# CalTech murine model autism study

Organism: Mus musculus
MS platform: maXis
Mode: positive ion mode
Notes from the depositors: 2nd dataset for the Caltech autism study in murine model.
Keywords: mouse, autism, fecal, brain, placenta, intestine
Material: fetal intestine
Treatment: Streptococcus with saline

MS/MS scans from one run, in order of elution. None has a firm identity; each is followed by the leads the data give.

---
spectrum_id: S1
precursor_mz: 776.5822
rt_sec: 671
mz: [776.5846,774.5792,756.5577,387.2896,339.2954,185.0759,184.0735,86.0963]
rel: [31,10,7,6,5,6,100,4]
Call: Tentatively the lipid PC 34:1;O (C42H82NO9P, [M+H]+). This scan alone may not settle the call. Estimated probability 0.68.
Fragment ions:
  86.0963 C5H12N+
  184.0735 C5H15NO4P+
  387.2896 C25H39O3+

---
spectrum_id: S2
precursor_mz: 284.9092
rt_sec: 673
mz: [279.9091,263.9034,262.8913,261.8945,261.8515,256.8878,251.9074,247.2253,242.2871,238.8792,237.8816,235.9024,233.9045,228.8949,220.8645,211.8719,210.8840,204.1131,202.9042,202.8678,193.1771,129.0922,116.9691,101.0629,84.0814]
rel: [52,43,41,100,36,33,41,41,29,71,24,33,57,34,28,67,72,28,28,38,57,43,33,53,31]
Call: Likely inorganic or metal-containing ion. Estimated probability 0.65.

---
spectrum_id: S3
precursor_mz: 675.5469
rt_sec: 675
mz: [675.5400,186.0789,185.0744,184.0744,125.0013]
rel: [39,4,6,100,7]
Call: Likely the lipid SM 32:1;O2 (C37H75N2O6P, [M+H]+). This scan alone may not settle the call. Estimated probability 0.81.
Fragment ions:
  184.0744 C12H10NO+
  675.5400 C37H76N2O6P+ precursor

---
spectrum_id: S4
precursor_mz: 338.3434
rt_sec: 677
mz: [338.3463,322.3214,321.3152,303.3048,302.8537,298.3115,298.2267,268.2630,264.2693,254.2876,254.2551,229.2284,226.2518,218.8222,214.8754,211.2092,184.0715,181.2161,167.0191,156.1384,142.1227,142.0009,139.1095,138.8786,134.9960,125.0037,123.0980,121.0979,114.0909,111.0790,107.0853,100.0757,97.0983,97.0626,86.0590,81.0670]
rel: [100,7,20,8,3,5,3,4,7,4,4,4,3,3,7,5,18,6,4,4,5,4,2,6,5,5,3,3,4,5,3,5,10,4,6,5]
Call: Losses from the precursor: NH3 to 321.3152, H2O + NH3 to 303.3048. Fragments with one fitting formula: 156.1384 C9H18NO+, 142.1227 C8H16NO+, 114.0909 C6H12NO+, 107.0853 C8H11+, 100.0757 C5H10NO+. No formula scored well. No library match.

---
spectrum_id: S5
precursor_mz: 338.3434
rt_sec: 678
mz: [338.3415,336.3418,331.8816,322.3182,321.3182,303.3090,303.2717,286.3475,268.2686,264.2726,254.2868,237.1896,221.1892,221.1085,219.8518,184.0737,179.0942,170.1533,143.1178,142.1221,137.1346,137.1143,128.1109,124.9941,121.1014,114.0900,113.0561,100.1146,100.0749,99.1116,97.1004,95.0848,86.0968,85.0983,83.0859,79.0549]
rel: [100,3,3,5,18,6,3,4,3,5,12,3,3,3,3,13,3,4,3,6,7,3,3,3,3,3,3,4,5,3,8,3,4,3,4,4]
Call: Fragments with one fitting formula: 121.1014 C9H13+, 97.1004 C7H13+, 95.0848 C7H11+, 83.0859 C6H11+. No formula scored well. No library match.

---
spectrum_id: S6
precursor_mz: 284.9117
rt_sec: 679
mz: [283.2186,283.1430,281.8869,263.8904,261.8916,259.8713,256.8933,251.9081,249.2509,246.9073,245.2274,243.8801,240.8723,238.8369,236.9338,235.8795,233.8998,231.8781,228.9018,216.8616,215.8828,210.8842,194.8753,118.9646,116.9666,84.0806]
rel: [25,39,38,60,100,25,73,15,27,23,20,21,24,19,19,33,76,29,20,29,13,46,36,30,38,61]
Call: Likely inorganic or metal-containing ion. Estimated probability 0.65.

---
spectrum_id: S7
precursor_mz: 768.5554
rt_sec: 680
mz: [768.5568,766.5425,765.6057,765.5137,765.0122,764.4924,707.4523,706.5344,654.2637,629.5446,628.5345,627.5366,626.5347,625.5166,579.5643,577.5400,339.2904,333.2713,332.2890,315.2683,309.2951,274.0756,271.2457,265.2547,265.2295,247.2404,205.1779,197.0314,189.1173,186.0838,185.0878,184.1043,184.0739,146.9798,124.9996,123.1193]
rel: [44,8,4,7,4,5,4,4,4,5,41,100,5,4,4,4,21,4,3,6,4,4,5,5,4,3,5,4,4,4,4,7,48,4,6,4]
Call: The ion is C43H79NO8P+. Estimated probability 0.99.
Fragment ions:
  124.9996 C2H6O4P+
  184.0739 C5H15NO4P+
  315.2683 C22H35O+
  339.2904 C24H37N+•
  768.5568 C43H79NO8P+ precursor

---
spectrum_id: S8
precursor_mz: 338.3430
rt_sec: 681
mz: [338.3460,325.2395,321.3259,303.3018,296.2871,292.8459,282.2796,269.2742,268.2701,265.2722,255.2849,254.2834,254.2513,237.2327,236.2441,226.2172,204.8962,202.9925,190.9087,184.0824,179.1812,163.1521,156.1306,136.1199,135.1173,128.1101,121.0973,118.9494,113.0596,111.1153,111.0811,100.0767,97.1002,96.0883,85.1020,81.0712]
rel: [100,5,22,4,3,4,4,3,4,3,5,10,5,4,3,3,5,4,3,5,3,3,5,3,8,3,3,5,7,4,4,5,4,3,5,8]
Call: Losses from the precursor: C4H8 to 282.2796. Fragments with one fitting formula: 121.0973 C4H13N2O2+, 113.0596 C6H9O2+. No formula scored well. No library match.

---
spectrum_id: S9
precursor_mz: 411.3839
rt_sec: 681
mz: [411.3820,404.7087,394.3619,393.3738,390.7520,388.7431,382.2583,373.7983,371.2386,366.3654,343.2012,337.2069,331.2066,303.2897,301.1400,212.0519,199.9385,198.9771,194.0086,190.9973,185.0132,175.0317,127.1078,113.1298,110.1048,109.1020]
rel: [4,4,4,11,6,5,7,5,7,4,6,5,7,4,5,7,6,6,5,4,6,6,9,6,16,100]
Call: Tentative composition C26H51O3+.

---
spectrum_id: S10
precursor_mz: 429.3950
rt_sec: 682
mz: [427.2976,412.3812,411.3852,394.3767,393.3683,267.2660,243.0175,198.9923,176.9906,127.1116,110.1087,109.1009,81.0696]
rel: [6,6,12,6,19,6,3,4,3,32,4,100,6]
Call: Tentative composition C26H53O4+. This scan alone may not settle the call. Estimated probability 0.82.
Fragment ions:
  81.0696 C6H9+
  109.1009 C8H13+
  127.1116 C8H15O+

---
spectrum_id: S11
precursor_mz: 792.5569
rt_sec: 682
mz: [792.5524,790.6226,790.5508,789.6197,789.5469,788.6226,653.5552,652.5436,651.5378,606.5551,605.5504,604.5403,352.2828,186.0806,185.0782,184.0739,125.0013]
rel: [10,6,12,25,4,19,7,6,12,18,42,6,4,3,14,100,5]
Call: The ion is C45H79NO8P+. Likely class: Glycerophospholipids. This scan alone may not settle the call. Estimated probability 0.96.
Fragment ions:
  184.0739 C5H15NO4P+
  352.2828 C21H38NO3+
  605.5504 C39H73O4+
  792.5524 C45H79NO8P+ precursor

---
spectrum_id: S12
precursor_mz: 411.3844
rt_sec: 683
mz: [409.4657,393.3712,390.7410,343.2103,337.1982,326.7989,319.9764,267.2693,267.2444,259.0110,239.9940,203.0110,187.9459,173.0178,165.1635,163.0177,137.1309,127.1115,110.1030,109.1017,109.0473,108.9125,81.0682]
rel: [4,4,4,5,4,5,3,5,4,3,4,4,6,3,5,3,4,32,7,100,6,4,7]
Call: Likely formula C26H50O3 ([M+H]+, ion C26H51O3+). This scan alone may not settle the call. Estimated probability 0.76.
Fragment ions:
  109.1017 C8H13+
  127.1115 C8H15O+
  165.1635 C12H21+
  393.3712 C26H49O2+
Structure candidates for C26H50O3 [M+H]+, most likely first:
  4-(oxolan-2-yl)butan-2-yl octadecanoate, CCCCCCCCCCCCCCCCCC(=O)OC(C)CCC1CCCO1: 12%
  other: 88%

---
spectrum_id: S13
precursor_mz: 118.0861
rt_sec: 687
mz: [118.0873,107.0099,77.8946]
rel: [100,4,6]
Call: Tentative composition C5H12NO2+. This scan alone may not settle the call.

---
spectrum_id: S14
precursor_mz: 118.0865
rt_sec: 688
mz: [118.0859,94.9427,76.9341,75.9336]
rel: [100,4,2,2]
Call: Tentative composition C5H12NO2+. This scan alone may not settle the call.

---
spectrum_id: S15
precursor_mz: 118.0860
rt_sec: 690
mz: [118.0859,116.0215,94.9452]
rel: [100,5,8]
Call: Tentative composition C5H12NO2+. This scan alone may not settle the call.

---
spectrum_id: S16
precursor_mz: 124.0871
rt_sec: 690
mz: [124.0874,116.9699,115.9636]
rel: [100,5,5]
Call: The ion is C6H10N3+. This scan alone may not settle the call.
